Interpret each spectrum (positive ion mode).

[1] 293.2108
Large: 69.0705 [C5H9+]	81.0703 [C6H9+]	95.0858 [C7H11+]	105.0701 [C8H9+]	229.0746	247.0853	275.2003 [C18H27O2+]	293.2107 [C18H29O3+ (precursor)]. Small: 81.0339 [C5H5O+]	91.0546 [C7H7+]	93.0704 [C7H9+]	107.0857 [C8H11+]	119.0857 [C9H11+]	133.1014 [C10H13+].
Result: Composition C18H29O3+; not identified further. (p = 1.00). Retention time: 3.4 min.

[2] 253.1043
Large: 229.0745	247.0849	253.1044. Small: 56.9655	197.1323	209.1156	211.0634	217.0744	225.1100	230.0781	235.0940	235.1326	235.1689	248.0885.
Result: Tentative composition C11H18NaO5+. This ion alone may not settle the call. Retention time: 3.5 min.

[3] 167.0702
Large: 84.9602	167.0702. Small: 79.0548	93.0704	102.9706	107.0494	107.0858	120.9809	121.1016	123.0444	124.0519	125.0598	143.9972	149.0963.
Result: Tentative composition C9H11O3+. May be an in-source fragment. Retention time: 3.6 min.

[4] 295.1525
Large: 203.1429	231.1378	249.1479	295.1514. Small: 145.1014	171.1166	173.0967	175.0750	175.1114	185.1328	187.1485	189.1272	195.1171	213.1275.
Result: Losses from the precursor: CH2O2 to 249.1479, CH2O2 + H2O to 231.1378. Small ions: 145.1014 C11H13+. Formula: undetermined. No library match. Retention time: 3.5 min.

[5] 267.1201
Large: 107.0496 [C7H7O+]	245.0467	267.1200 [C12H20NaO5+ (precursor)]. Small: 67.0550 [C5H7+]	81.0340 [C5H5O+]	81.0703 [C6H9+]	107.0859 [C8H11+]	119.0862 [C9H11+]	133.0650 [C9H9O+]	147.0801 [C10H11O+]	147.1179 [C11H15+]	159.0809 [C11H11O+]	181.1219 [C11H17O2+]	249.1113.
Result: Tentative composition C12H20NaO5+. This spectrum alone may not be enough to confirm it. (p = 0.74). Retention time: 3.4 min.

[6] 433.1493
Large: 181.0494 [C9H9O4+]	221.0807 [C12H13O4+]	403.1388 [C21H23O8+]. Small: 107.0493 [C7H7O+]	133.0650 [C9H9O+]	137.0598 [C8H9O2+]	161.0596 [C10H9O2+]	167.0704 [C9H11O3+]	171.0650	182.0521	183.0653	193.0860 [C11H13O3+]	233.0809 [C13H13O4+]	249.0750.
Result: Ion C22H25O9+, likely [M+H]+ of C22H24O9; structure open. (p = 0.85). Retention time: 3.8 min.
Ranked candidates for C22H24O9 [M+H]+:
  C=C(C(=O)c1cc(OC)c(O)c(OC)c1)C(CO)C(=O)c1cc(OC)c(O)c(OC)c1: 0.18
  COc1cc(C2OC(=O)C3C(c4cc(OC)c(O)c(OC)c4)OCC23)cc(OC)c1O (in silico): 0.09
  other: 0.73

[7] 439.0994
Large: 229.0108 [C10H6NaO5+]	233.0781 [C11H14NaO4+]	439.0979 [C21H20NaO9+ (precursor)]. Small: 427.9362.
Result: Ion C21H20NaO9+, likely [M+Na]+ of C21H20O9; structure open. (p = 0.81). Retention time: 3.8 min.
Ranked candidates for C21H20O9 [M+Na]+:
  Cleomiscosin C, COc1cc(C2Oc3c(OC)cc4ccc(=O)oc4c3OC2CO)cc(OC)c1O: 0.35
  Aleuritin, COc1cc(C2Oc3c(OC)cc4oc(=O)ccc4c3OC2CO)cc(OC)c1O: 0.07
  COc1cc2ccc(=O)oc2c2c1OC(CO)C(c1ccc(O)c(OC)c1OC)O2: 0.06
  COc1cc(C2Oc3c(CO)cc4ccc(=O)oc4c3OC2CO)cc(CO)c1O: 0.05
  COc1cc(C2Oc3c(c(CO)cc4ccc(=O)oc34)OC2CO)cc(CO)c1O: 0.03
  other: 0.44

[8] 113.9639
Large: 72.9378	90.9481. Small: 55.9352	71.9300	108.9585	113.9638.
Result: Reads as iron adduct ion (FeC2H4NO+). (p = 0.97). Retention time: 3.5 min.

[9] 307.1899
Large: 107.0858 [C8H11+]	167.1065 [C10H15O2+]	289.1793	307.1892 [C18H27O4+ (precursor)]. Small: 93.0703 [C7H9+]	113.0963 [C7H13O+]	121.1013 [C9H13+]	149.0960 [C10H13O+]	168.1100	175.1116 [C12H15O+]	191.1430 [C13H19O+]	219.1734	247.1688 [C16H23O2+]	261.1846 [C17H25O2+].
Result: Tentative composition C18H27O4+. (p = 0.80). Retention time: 3.7 min.

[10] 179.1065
Large: 91.0547 [C7H7+]	133.1012 [C10H13+]	143.0854 [C11H11+]	147.0439	161.0959 [C11H13O+]	179.1065 [C11H15O2+ (precursor)]. Small: 67.0549 [C5H7+]	79.0549 [C6H7+]	95.0496 [C6H7O+]	105.0702 [C8H9+]	117.0701 [C9H9+]	119.0494 [C8H7O+]	119.0857 [C9H11+]	151.1115 [C10H15O+].
Result: Ion C11H15O2+, likely [M+H]+ of C11H14O2; structure open. (p = 0.73). Retention time: 3.9 min.
Ranked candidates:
  Loliolide, CC1(C)CC(O)CC2(C)OC(=O)C=C12 as [M+H-H2O]+: 0.19
  4a,7-dimethyl-6,8a-dihydro-5H-chromen-2-one, CC1=CC2OC(=O)C=CC2(C)CC1 as [M+H]+: 0.04
  other: 0.77

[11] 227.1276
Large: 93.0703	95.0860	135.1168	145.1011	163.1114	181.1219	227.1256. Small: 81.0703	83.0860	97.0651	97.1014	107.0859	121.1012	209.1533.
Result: Losses from the precursor: CH2O2 to 181.1219, CH2O2 + H2O to 163.1114, C5H8O4 to 95.0860, C6H10O4 to 81.0703. Small ions: 135.1168 C10H15+, 121.1012 C9H13+, 107.0859 C8H11+, 97.1014 C7H13+, 97.0651 C6H9O+, 95.0860 C7H11+, 93.0703 C7H9+, 83.0860 C6H11+, 81.0703 C6H9+. Formula: undetermined. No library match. Retention time: 3.9 min.

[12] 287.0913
Large: 147.0440 [C9H7O2+]	167.0338 [C8H7O4+]	287.0912 [C16H15O5+ (precursor)]. Small: 79.0547 [C6H7+]	119.0493 [C8H7O+]	121.1013	131.0857 [C10H11+]	133.1016	149.0957	159.0805 [C11H11O+]	167.1064	185.0443 [C8H9O5+]	241.1951	254.0897.
Result: Likely Sakuranetin, COc1cc(O)c2c(c1)OC(c1ccc(O)cc1)CC2=O (C16H14O5, [M+H]+). (p = 0.74). Retention time: 3.4 min.
Ranked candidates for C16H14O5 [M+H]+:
  Sakuranetin, COc1cc(O)c2c(c1)OC(c1ccc(O)cc1)CC2=O: 0.74
  Poriol, Cc1c(O)cc2c(c1O)C(=O)CC(c1ccc(O)cc1)O2: 0.08
  5,7,4'-trihydroxy-8-methylflavanone, Cc1c(O)cc(O)c2c1OC(c1ccc(O)cc1)CC2=O: 0.04
  other: 0.14

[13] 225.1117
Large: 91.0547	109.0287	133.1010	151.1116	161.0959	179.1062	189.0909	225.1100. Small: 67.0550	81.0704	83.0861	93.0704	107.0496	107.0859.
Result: Losses from the precursor: 2 H2O to 189.0909, CH2O2 to 179.1062, CH2O2 + H2O to 161.0959, C2H2O3 to 151.1116. Small ions: 151.1116 C10H15O+, 133.1010 C10H13+, 109.0287 C6H5O2+, 107.0859 C8H11+, 107.0496 C7H7O+, 93.0704 C7H9+, 91.0547 C7H7+, 83.0861 C6H11+, 81.0704 C6H9+. Often a marker: 91.0547 (benzyl or tropylium); isomers are possible. Formula: undetermined. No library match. Retention time: 3.7 min.

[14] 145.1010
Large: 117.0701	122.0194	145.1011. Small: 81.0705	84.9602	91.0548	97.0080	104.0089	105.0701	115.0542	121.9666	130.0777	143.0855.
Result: Composition C11H13+; not identified further. Retention time: 3.9 min.

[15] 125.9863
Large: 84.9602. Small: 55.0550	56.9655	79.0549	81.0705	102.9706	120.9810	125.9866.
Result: Reads as calcium adduct ion (CaC3H4NO2+). (p = 0.65). Retention time: 3.9 min.

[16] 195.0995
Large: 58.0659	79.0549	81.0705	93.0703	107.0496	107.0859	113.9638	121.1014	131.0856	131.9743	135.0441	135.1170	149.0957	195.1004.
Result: Tentative composition C9H16NaO3+. This spectrum alone may not be enough to confirm it. Retention time: 3.4 min.

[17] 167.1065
Large: 84.9602	93.0704 [C7H9+]	107.0858 [C8H11+]	121.1013 [C9H13+]	149.0961 [C10H13O+]	167.1066 [C10H15O2+ (precursor)]. Small: 67.0549 [C5H7+]	79.0548 [C6H7+]	83.0497 [C5H7O+]	102.9705	107.0495 [C7H7O+]	120.9810	123.0804 [C8H11O+]	131.0854 [C10H11+].
Result: Composition C10H15O2+; not identified further. (p = 1.00). Retention time: 3.5 min.

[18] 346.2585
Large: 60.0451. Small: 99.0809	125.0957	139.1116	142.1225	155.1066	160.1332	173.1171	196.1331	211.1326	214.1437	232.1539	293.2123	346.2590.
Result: Small ions: 160.1332 C8H18NO2+, 142.1225 C8H16NO+. Formula: undetermined. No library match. Retention time: 3.7 min.

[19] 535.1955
Large: 137.0596 [C8H9O2+]	337.1076 [C20H17O5+]. Small: 161.0600 [C10H9O2+]	175.0751 [C11H11O2+]	191.0706 [C11H11O3+]	203.0703 [C12H11O3+]	265.0853	283.0970 [C17H15O4+]	297.1127 [C18H17O4+]	305.0799	309.1114	315.1214	351.1223	363.1217.
Result: Tentatively COc1cc(C2Oc3c(OC)cc(C4Oc5c(OC)cc(C=CC=O)cc5C4CO)cc3C2CO)ccc1O or a related isomer (C30H30O9, [M+H]+). (p = 0.51). Retention time: 3.9 min.
Ranked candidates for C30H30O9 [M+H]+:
  COc1cc(C2Oc3c(OC)cc(C4Oc5c(OC)cc(C=CC=O)cc5C4CO)cc3C2CO)ccc1O: 0.32
  other: 0.68

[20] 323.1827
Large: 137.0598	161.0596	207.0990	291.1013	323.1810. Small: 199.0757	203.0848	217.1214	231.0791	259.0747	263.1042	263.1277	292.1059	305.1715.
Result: Formula: undetermined. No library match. Retention time: 3.6 min.

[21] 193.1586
Large: 105.0703 [C8H9+]	133.0647	133.1010 [C10H13+]	135.0441	161.0595	193.1586 [C13H21O+ (precursor)]. Small: 55.0186 [C3H3O+]	79.0548 [C6H7+]	95.0858 [C7H11+]	119.0856 [C9H11+]	147.1171 [C11H15+]	175.0746	175.1125	175.1482 [C13H19+].
Result: Composition C13H21O+; not identified further. (p = 1.00). Retention time: 3.8 min.

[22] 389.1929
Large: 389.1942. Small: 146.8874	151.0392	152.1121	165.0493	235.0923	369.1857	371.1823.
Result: Tentative composition C20H30NaO6+. A better scan would help confirm this. Retention time: 3.5 min.

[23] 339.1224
Large: 229.0857 [C14H13O3+]	251.1064 [C17H15O2+]	264.0778 [C17H12O3+•]	279.1010	307.0961	308.1030	339.1220 [C20H19O5+ (precursor)]. Small: 186.0674 [C12H10O2+•]	220.0876	236.0836 [C16H12O2+•]	247.0750 [C17H11O2+]	278.0937 [C18H14O3+•]	311.1273	324.0990 [C19H16O5+•].
Result: Composition C20H19O5+; not identified further. (p = 1.00). Retention time: 3.8 min.

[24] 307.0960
Large: 219.0804 [C16H11O+]	236.0830 [C16H12O2+•]	251.1064 [C17H15O2+]	264.0777 [C17H12O3+•]	279.1009	307.0958 [C19H15O4+ (precursor)]. Small: 107.0496 [C7H7O+]	178.0580	186.0670 [C12H10O2+•]	220.0880 [C16H12O+•]	235.0752 [C16H11O2+]	247.0749 [C17H11O2+]	278.0930	293.0798.
Result: Ion C19H15O4+, likely [M+H]+ of C19H14O4; structure open. (p = 0.88). Retention time: 3.8 min.

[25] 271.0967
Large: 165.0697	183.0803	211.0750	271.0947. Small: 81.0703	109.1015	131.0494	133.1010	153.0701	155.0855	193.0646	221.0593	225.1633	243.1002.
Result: Small ions: 155.0855 C12H11+, 133.1010 C10H13+, 81.0703 C6H9+. Formula: undetermined. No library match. Retention time: 3.9 min.

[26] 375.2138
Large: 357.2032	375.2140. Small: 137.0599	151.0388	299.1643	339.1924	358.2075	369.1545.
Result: Ion C20H32NaO5+, likely [M+Na]+ of C20H32O5; structure open. Retention time: 3.8 min.

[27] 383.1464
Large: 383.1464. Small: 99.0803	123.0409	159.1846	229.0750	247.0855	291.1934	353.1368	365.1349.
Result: Tentative composition C20H24NaO6+. Retention time: 3.6 min.

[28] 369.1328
Large: 111.0443 [C6H7O2+]	153.0545 [C8H9O3+]	251.1061	307.0961	339.1230 [C20H19O5+]. Small: 110.0364 [C6H6O2+•]	125.0598 [C7H9O2+]	199.0751 [C13H11O2+]	216.0779 [C13H12O3+•]	229.0860 [C14H13O3+]	264.0777 [C17H12O3+•]	279.1009	308.1030	337.1059.
Result: Ion C21H21O6+, likely [M+H]+ of C21H20O6; structure open. (p = 0.81). Retention time: 3.8 min.

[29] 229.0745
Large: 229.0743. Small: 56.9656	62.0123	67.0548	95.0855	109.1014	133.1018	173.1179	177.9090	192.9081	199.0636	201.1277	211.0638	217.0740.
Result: Losses from the precursor: H2O to 211.0638, CH2O to 199.0636. Small ions: 109.1014 C8H13+, 95.0855 C7H11+, 67.0548 C5H7+. Formula: undetermined. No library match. Retention time: 3.4 min.

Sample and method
Acquired on: Q Exactive
Run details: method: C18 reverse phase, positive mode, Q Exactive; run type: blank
Project: ONR Primary - Stool and Plasma
Accession: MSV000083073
